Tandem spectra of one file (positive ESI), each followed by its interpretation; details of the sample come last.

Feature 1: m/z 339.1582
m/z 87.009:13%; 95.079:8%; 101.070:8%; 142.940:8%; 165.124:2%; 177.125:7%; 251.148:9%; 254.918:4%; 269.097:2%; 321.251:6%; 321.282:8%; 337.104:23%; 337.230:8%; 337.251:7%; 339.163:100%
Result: By mass alone: 101.070 C4H9N2O+, 87.009 C3H3O3+. No formula scored well. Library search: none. tR 371 s.

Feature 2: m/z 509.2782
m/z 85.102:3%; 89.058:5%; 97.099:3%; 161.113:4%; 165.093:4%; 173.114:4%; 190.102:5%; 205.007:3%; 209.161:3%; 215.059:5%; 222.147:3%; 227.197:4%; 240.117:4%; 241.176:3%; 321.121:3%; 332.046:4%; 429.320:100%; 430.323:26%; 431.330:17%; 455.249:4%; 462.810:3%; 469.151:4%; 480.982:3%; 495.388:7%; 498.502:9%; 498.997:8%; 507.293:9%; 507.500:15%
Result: [M+Na]+ of C22H46O9S; a weak lead is C12-alkyl-5-ethoxy-sulfate, CCCCCCCCCCCCOCCOCCOCCOCCOCCOS(=O)(=O)O or something close to it. Class: Organic sulfuric acids and derivatives. A better scan would help confirm this. (p = 0.59). tR 375 s.
Candidates for C22H46O9S [M+Na]+, with the chance of each: C12-alkyl-5-ethoxy-sulfate, CCCCCCCCCCCCOCCOCCOCCOCCOCCOS(=O)(=O)O 59%; none of these 41%
Peak assignments: 215.059 C6H15O6S+; 429.320 C22H46NaO6+ (SO3 lost)

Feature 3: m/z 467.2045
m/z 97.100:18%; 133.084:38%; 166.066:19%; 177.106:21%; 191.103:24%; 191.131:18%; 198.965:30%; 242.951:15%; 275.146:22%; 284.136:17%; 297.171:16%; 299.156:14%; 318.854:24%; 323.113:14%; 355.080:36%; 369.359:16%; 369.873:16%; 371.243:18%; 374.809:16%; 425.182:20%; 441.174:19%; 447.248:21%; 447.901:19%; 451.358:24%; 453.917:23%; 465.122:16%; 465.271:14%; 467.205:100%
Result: Formula candidates: C23H32KN4O4+ 0.60. Top candidate: [M+K]+ of C23H32N4O4. If C23H32KN4O4+: fragment formulas: 425.182 C22H30KN2O4+, 371.243 C21H31N4O2+, 355.080 C15H16KN4O4+, 299.156 C21H19N2+, 284.136 C11H23KN3O3+, 191.103 C7H15N2O4+, 177.106 C10H18K+, 166.066 C12H8N+, 97.100 C7H13+. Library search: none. tR 376 s.

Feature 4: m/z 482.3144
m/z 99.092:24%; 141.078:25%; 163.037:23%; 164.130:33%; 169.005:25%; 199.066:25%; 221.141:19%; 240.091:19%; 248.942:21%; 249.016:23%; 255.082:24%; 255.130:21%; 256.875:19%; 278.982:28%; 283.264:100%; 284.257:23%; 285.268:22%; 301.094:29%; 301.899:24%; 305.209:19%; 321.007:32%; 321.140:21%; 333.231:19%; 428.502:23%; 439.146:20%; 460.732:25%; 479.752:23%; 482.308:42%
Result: By mass alone: 99.092 C5H11N2+. No formula scored well. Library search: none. tR 377 s.

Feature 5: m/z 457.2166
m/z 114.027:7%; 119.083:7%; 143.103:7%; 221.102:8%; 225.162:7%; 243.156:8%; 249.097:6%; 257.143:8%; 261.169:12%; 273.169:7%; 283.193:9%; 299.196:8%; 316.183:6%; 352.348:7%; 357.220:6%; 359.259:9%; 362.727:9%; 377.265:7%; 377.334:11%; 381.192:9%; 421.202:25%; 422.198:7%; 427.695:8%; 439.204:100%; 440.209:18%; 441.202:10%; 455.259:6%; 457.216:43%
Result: Mass differences fit H2O to 439.204. No formula scored well. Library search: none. tR 389 s.

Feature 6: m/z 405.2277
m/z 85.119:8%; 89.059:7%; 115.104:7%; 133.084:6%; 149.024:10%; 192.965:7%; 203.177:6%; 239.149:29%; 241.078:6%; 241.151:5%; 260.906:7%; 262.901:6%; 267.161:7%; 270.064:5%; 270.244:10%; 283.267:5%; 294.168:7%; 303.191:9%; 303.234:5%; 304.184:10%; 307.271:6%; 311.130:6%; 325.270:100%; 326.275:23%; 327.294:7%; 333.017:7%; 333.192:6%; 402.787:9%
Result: Mass differences fit SO3 to 325.270. By mass alone: 89.059 C4H9O2+. No formula scored well. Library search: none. tR 392 s.

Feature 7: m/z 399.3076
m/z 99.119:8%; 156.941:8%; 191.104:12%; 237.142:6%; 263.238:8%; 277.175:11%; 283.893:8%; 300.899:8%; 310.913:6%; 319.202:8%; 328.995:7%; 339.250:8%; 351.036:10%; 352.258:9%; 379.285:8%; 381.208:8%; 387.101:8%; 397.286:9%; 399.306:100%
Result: Tentative composition C21H44NaO5+. This ion alone may not settle the call. tR 404 s.

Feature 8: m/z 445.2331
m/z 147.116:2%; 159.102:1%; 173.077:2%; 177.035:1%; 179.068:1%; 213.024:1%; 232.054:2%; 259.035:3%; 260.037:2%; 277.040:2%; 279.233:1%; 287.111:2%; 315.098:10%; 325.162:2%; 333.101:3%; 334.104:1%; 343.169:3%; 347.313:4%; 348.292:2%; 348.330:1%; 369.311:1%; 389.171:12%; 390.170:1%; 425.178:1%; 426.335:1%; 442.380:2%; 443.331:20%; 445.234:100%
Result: Tentative composition C20H39NaO7P+. A better scan would help confirm this. (p = 0.88). tR 405 s.
Peak assignments: 159.102 C8H15O3+; 173.077 C6H14NaO4+; 179.068 C8H12NaO3+; 259.035 C8H13NaO6P+ (C12H26O lost); 279.233 C18H31O2+ (C2H8NaO5P lost); 315.098 C12H21NaO6P+ (C8H18O lost); 389.171 C16H31NaO7P+ (C4H8 lost); 445.234 C20H39NaO7P+ precursor

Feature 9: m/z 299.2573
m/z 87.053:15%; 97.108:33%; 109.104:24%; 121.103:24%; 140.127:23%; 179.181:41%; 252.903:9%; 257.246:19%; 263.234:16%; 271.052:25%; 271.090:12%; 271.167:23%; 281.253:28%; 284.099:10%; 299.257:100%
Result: Tentative composition C18H35O3+. tR 406 s.

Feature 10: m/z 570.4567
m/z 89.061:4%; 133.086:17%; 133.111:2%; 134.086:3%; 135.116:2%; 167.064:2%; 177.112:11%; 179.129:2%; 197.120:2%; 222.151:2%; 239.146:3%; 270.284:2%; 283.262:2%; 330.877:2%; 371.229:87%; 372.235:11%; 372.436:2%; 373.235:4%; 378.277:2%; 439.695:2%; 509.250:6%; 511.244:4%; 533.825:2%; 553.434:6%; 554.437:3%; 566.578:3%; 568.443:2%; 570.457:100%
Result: Tentative composition C29H64NO9+. (p = 0.65). tR 411 s.
Candidates for C29H60O9 [M+NH4]+, with the chance of each: CCCCCCCCCCCC(C)OCCOCCOCCOCCOCCOCCOCCOCCO 26%; CCCCCCCCCCC(CC)OCCOCCOCCOCCOCCOCCOCCOCCO (in silico) 3%; none of these 71%
Peak assignments: 89.061 C4H9O2+; 133.086 C6H13O3+; 177.112 C8H17O4+; 371.229 C16H35O9+ (C13H29N lost); 553.434 C29H61O9+ (NH3 lost); 570.457 C29H64NO9+ precursor

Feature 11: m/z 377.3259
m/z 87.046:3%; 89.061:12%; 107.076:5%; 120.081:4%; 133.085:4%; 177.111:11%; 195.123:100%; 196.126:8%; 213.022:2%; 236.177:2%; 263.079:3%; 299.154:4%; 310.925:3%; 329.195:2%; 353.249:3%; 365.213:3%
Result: [M+H]+ of C21H44O5; a weak lead is 2-[2-[2-(2-tridecoxyethoxy)ethoxy]ethoxy]ethanol, CCCCCCCCCCCCCOCCOCCOCCOCCO or something close to it. Class: Organooxygen compounds. (p = 0.54). tR 417 s.
Candidates for C21H44O5 [M+H]+, with the chance of each: 2-[2-[2-(2-tridecoxyethoxy)ethoxy]ethoxy]ethanol, CCCCCCCCCCCCCOCCOCCOCCOCCO 54%; none of these 46%
Peak assignments: 195.123 C8H19O5+ (C13H26 lost)

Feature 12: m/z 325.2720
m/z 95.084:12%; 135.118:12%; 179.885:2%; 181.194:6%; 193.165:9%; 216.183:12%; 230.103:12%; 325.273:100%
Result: Tentative composition C20H37O3+. May be an in-source fragment. tR 443 s.

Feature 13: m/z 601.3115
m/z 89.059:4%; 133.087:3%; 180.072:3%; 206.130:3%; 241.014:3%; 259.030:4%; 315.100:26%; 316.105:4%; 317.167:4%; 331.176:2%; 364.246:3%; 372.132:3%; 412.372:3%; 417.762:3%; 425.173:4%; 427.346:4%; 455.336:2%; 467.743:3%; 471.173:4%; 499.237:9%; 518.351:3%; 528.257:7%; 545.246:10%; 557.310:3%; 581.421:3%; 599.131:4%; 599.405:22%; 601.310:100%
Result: Mass differences fit C4H8 to 545.246. By mass alone: 89.059 C4H9O2+. No formula scored well. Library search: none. tR 446 s.

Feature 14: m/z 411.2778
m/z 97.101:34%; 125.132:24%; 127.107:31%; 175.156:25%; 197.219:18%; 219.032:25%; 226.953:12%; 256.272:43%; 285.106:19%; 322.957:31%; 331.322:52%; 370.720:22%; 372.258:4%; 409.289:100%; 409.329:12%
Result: Mass differences fit SO3 to 331.322. By mass alone: 125.132 C9H17+, 97.101 C7H13+. No formula scored well. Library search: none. tR 448 s.

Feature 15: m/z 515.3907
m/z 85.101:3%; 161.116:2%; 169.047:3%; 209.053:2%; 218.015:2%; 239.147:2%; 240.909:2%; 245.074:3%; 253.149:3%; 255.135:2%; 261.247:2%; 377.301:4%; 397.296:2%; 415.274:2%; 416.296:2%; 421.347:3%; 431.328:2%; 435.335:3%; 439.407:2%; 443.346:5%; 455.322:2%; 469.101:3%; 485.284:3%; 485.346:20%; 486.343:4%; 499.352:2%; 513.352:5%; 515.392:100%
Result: By mass alone: 85.101 C6H13+. No formula scored well. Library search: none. tR 459 s.

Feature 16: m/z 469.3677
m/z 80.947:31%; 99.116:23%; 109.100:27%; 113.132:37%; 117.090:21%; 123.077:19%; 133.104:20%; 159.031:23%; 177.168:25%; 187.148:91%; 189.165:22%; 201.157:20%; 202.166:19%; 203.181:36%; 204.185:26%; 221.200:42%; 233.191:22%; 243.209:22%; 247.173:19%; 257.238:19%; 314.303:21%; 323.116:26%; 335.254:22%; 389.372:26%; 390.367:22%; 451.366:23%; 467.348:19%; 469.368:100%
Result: Tentative composition C31H49O3+. A better scan would help confirm this. Some main peaks are unassigned, so the spectrum may be mixed. tR 480 s.

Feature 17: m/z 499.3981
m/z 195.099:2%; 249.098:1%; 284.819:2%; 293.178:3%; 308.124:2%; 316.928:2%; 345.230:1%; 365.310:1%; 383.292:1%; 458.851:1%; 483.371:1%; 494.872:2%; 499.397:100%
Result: Tentative composition C27H56NaO6+. This ion alone may not settle the call. tR 489 s.

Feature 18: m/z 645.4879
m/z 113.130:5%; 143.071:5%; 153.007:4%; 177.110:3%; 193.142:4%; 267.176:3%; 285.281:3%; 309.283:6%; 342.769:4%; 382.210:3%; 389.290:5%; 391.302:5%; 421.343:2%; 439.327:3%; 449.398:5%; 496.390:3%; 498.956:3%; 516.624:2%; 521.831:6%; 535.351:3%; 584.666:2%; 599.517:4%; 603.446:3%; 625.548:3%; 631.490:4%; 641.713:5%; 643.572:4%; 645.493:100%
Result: Tentative composition C36H67O9+. The selected precursor is its M+2 isotope peak. tR 498 s.

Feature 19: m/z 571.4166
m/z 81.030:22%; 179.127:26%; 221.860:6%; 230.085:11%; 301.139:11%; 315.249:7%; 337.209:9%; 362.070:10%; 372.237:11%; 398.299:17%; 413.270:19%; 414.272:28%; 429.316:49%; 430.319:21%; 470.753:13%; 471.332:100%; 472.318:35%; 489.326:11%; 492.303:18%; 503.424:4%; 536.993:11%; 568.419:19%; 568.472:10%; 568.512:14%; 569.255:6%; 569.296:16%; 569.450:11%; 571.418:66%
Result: Tentative composition C30H60NaO8+. This ion alone may not settle the call. tR 500 s.

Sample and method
Organism: Homo sapiens
Mass spectrometer: maXis
Study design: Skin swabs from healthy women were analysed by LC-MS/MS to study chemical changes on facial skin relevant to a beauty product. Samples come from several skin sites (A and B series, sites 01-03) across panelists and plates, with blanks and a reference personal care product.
Method: C18 reverse phase, ESI positive, maXis
Clinical group: healthy
Extract: ethanol-water 1:1
Material: facial skin swab
Dataset: Shiseido skin samples
